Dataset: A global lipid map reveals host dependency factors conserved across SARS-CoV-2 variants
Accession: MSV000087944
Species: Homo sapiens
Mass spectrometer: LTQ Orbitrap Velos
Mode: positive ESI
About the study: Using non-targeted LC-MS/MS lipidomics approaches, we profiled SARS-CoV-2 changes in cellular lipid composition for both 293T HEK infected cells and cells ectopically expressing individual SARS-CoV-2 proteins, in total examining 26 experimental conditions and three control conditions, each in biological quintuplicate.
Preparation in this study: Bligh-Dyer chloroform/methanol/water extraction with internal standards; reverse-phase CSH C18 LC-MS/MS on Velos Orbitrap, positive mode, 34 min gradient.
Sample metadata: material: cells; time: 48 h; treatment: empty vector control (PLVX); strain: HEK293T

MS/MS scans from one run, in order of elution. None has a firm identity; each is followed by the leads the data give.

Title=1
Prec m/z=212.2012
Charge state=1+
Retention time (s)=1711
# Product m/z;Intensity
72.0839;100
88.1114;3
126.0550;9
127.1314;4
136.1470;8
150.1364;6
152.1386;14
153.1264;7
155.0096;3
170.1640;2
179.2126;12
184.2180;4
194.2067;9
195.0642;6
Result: Tentative composition C13H26NO+. A better scan would help confirm this. Some main peaks are unassigned, so the spectrum may be mixed.

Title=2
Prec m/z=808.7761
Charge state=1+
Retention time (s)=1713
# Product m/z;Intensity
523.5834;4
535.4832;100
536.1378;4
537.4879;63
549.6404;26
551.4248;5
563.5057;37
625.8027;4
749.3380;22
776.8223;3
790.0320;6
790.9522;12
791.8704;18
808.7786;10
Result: Tentative composition C51H102NO5+. Some main peaks are unassigned, so the spectrum may be mixed.

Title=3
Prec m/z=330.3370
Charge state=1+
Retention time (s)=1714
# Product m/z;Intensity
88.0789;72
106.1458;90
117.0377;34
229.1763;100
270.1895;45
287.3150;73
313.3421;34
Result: Tentative composition C20H44NO2+. Some main peaks are unassigned, so the spectrum may be mixed.

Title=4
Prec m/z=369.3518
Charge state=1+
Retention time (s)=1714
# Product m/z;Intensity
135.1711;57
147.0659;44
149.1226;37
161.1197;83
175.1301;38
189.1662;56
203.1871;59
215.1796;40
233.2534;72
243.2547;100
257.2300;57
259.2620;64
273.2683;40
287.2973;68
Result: Tentative composition C27H45+. A better scan would help confirm this. Some main peaks are unassigned, so the spectrum may be mixed.

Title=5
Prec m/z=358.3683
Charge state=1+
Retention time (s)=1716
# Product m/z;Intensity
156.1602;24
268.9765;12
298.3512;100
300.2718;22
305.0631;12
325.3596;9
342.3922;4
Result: Tentative composition C22H48NO2+. Some main peaks are unassigned, so the spectrum may be mixed.

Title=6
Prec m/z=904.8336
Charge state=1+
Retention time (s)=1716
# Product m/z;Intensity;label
549.5444;2;
577.5657;45;
603.6041;30;
605.6132;100;
631.5881;28;C38H79O6+
887.7743;21;
Result: Tentative composition C57H110NO6+. (p = 0.86)

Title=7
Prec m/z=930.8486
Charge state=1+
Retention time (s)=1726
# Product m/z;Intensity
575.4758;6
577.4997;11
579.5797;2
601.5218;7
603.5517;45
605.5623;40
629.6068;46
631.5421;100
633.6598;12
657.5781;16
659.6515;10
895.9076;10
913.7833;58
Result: Composition C59H112NO6+; not identified further. Some main peaks are unassigned, so the spectrum may be mixed.

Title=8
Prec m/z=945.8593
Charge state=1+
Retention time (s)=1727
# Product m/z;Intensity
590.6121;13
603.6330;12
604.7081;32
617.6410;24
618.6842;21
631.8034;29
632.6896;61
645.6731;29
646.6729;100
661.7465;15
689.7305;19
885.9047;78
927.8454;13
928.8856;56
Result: Tentative composition C59H113N2O6+. This ion alone may not settle the call.

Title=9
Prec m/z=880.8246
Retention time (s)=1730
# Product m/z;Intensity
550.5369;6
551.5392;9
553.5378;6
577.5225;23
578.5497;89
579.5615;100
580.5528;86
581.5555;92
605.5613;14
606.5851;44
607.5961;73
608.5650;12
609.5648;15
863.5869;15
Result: Tentative composition C55H108NO6+. What was isolated is the M+2 isotope of that ion.

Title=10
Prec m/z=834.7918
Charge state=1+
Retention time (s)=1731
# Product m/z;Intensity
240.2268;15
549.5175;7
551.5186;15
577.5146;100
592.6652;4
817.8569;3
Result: Tentative composition C53H104NO5+. A better scan would help confirm this.

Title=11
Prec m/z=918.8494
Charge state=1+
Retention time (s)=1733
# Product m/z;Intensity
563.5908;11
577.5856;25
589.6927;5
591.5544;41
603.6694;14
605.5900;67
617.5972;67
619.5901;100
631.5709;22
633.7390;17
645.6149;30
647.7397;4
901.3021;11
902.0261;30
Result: Tentative composition C58H112NO6+.

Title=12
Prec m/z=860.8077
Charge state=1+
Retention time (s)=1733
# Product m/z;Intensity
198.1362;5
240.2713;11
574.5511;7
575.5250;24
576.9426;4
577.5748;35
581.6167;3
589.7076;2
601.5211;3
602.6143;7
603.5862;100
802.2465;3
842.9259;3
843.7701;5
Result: Tentative composition C55H106NO5+. A better scan would help confirm this.

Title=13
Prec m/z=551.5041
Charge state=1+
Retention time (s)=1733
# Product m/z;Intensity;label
95.0856;62;C7H11+
97.1012;22;C7H13+
109.1013;42;C8H13+
111.1170;7;C8H15+
123.1170;22;C9H15+
125.1325;3;C9H17+
137.1327;12;C10H17+
151.1482;4;C11H19+
165.1644;3;C12H21+
221.2263;6;C16H29+
239.2374;34;C16H31O+
439.2029;3;
495.2681;5;
551.5034;100;C35H67O4+ precursor
Result: Composition C35H67O4+; not identified further. (p = 1.00)

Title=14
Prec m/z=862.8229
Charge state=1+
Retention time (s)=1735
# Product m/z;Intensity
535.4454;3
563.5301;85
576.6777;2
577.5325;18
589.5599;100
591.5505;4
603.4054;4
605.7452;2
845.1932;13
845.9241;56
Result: Composition C55H108NO5+; not identified further.

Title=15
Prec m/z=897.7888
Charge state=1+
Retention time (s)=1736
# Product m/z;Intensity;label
579.6245;5;
585.5596;7;
587.6172;12;
591.5903;13;
593.6470;7;
599.5739;19;C39H76NaO2+
601.6136;25;
605.6140;8;
613.5797;100;C38H77O5+
615.6215;44;
619.6301;7;
627.6043;56;C41H80NaO2+
629.7015;8;
641.6280;48;
Result: Tentative composition C56H106NaO6+.
